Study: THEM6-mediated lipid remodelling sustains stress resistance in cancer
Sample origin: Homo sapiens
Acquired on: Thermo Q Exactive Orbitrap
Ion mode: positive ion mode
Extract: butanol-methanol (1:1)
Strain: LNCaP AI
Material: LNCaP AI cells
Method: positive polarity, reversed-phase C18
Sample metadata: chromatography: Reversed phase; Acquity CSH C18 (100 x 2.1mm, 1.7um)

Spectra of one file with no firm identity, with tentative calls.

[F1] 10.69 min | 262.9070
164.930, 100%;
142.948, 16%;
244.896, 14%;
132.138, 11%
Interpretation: Reads as inorganic or metal-containing ion. (p = 0.80)

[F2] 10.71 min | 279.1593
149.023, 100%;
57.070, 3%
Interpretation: Ion C16H23O4+, likely [M+H]+ of C16H22O4; structure open. Class: Benzene and substituted derivatives. (p = 0.77).
Fragment ions: 149.023: C8H5O3+
Candidates for C16H22O4 [M+H]+, with the chance of each: Dibutyl phthalate, CCCCOC(=O)c1ccccc1C(=O)OCCCC (0.47); Octyl hydrogen phthalate, CCCCCCCCOC(=O)c1ccccc1C(=O)O (0.11); Diisobutyl phthalate, CC(C)COC(=O)c1ccccc1C(=O)OCC(C)C (0.06); Butyl isobutyl phthalate, CCCCOC(=O)c1ccccc1C(=O)OCC(C)C (0.05); not listed (0.31)

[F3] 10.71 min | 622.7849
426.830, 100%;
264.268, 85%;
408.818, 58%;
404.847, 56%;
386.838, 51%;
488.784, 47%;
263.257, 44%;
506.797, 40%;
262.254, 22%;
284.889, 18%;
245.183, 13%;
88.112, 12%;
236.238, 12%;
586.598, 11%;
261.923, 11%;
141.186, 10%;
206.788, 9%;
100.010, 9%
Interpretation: Reads as inorganic or metal-containing ion. (p = 0.80)

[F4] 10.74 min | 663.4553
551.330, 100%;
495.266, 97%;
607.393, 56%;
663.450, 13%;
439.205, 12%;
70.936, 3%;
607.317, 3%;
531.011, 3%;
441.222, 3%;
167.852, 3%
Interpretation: Likely Tris(2,4-di-tert-butylphenyl)phosphate, CC(C)(C)c1ccc(OP(=O)(Oc2ccc(C(C)(C)C)cc2C(C)(C)C)Oc2ccc(C(C)(C)C)cc2C(C)(C)C)c(C(C)(C)C)c1 (C42H63O4P, [M+H]+). Class: Organic phosphoric acids and derivatives. (p = 0.80).
Fragment ions: 663.450: C42H64O4P+ (precursor); 607.393: C38H56O4P+; 551.330: C34H48O4P+; 495.266: C30H40O4P+; 439.205: C26H32O4P+
Candidates for C42H63O4P [M+H]+, with the chance of each: Tris(2,4-di-tert-butylphenyl)phosphate, CC(C)(C)c1ccc(OP(=O)(Oc2ccc(C(C)(C)C)cc2C(C)(C)C)Oc2ccc(C(C)(C)C)cc2C(C)(C)C)c(C(C)(C)C)c1 (0.80); tris(3,5-ditert-butylphenyl) phosphate, CC(C)(C)c1cc(OP(=O)(Oc2cc(C(C)(C)C)cc(C(C)(C)C)c2)Oc2cc(C(C)(C)C)cc(C(C)(C)C)c2)cc(C(C)(C)C)c1 (0.04); not listed (0.16)

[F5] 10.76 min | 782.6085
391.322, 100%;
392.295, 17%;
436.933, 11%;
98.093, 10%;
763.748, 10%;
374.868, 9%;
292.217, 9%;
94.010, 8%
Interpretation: Tentative composition C45H85NO7P+. (p = 0.73).
Fragment ions: 392.295: C27H38NO+; 391.322: C25H43O3+

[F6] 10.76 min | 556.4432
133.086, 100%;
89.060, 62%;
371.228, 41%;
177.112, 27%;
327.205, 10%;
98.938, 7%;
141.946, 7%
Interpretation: Likely Octaethylene glycol monododecyl ether, CCCCCCCCCCCCOCCOCCOCCOCCOCCOCCOCCOCCO or a close isomer (C28H58O9, [M+NH4]+). Class: Organooxygen compounds. (p = 0.75).
Fragment ions: 371.228: C16H35O9+; 177.112: C8H17O4+; 133.086: C6H13O3+; 89.060: C4H9O2+
Candidates for C28H58O9 [M+NH4]+, with the chance of each: Octaethylene glycol monododecyl ether, CCCCCCCCCCCCOCCOCCOCCOCCOCCOCCOCCOCCO (0.75); not listed (0.25)

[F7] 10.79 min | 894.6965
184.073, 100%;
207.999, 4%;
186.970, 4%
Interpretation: Likely the lipid PC 44:4 (C52H96NO8P, [M+H]+). (p = 0.86).
Fragment ions: 184.073: C5H15NO4P+

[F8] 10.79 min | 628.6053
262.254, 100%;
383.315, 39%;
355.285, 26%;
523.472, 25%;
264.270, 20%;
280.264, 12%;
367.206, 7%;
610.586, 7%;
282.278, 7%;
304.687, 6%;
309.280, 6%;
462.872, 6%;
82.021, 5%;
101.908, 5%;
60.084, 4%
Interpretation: A weak lead: Cer 42:3;O2, C42H79NO3, [M+H-H2O]+. (p = 0.68).
Fragment ions: 309.280: C20H37O2+; 280.264: C18H34NO+; 262.254: C18H32N+

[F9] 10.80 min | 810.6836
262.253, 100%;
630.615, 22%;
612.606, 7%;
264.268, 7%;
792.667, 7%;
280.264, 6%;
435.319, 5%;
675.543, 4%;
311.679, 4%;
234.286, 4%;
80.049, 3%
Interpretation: Likely the lipid HexCer 42:2;O2 (C48H91NO8, [M+H]+). (p = 0.89).
Fragment ions: 612.606: C42H78NO+; 280.264: C18H34NO+; 264.268: C18H34N+; 262.253: C18H32N+

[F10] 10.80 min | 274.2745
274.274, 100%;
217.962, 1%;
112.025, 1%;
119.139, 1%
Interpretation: The ion is C16H36NO2+.

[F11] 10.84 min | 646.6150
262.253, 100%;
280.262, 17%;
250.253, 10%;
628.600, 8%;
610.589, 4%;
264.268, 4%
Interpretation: Tentative composition C42H80NO3+. Another ion of the same compound would help confirm this. (p = 0.56).
Fragment ions: 262.253: C18H32N+; 250.253: C17H32N+

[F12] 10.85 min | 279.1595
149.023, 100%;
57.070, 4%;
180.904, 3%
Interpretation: Ion C16H23O4+, likely [M+H]+ of C16H22O4; structure open. (p = 0.77).
Fragment ions: 149.023: C8H5O3+; 57.070: C4H9+
Candidates for C16H22O4 [M+H]+, with the chance of each: Dibutyl phthalate, CCCCOC(=O)c1ccccc1C(=O)OCCCC (0.30); Diisobutyl phthalate, CC(C)COC(=O)c1ccccc1C(=O)OCC(C)C (0.10); Octyl hydrogen phthalate, CCCCCCCCOC(=O)c1ccccc1C(=O)O (0.09); Butyl isobutyl phthalate, CCCCOC(=O)c1ccccc1C(=O)OCC(C)C (0.04); not listed (0.47)

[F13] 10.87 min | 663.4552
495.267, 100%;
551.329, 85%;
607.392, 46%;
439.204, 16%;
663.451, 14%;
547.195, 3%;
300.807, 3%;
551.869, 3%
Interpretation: Likely Tris(2,4-di-tert-butylphenyl)phosphate, CC(C)(C)c1ccc(OP(=O)(Oc2ccc(C(C)(C)C)cc2C(C)(C)C)Oc2ccc(C(C)(C)C)cc2C(C)(C)C)c(C(C)(C)C)c1 (C42H63O4P, [M+H]+). Class: Organic phosphoric acids and derivatives. (p = 0.80).
Fragment ions: 663.451: C42H64O4P+ (precursor); 607.392: C38H56O4P+; 551.329: C34H48O4P+; 495.267: C30H40O4P+; 439.204: C26H32O4P+
Candidates for C42H63O4P [M+H]+, with the chance of each: Tris(2,4-di-tert-butylphenyl)phosphate, CC(C)(C)c1ccc(OP(=O)(Oc2ccc(C(C)(C)C)cc2C(C)(C)C)Oc2ccc(C(C)(C)C)cc2C(C)(C)C)c(C(C)(C)C)c1 (0.80); tris(3,5-ditert-butylphenyl) phosphate, CC(C)(C)c1cc(OP(=O)(Oc2cc(C(C)(C)C)cc(C(C)(C)C)c2)Oc2cc(C(C)(C)C)cc(C(C)(C)C)c2)cc(C(C)(C)C)c1 (0.04); not listed (0.16)

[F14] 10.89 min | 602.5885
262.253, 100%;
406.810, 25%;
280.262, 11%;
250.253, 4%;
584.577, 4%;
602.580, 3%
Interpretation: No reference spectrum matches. Tentative formulas, best first: C40H76NO2+ (44% of fragment height). If C40H76NO2+: fragment formulas: 262.253 C18H32N+, 250.253 C17H32N+.

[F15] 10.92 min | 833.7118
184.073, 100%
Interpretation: Tentative composition C47H98N2O7P+. (p = 0.83).
Fragment ions: 184.073: C5H15NO4P+
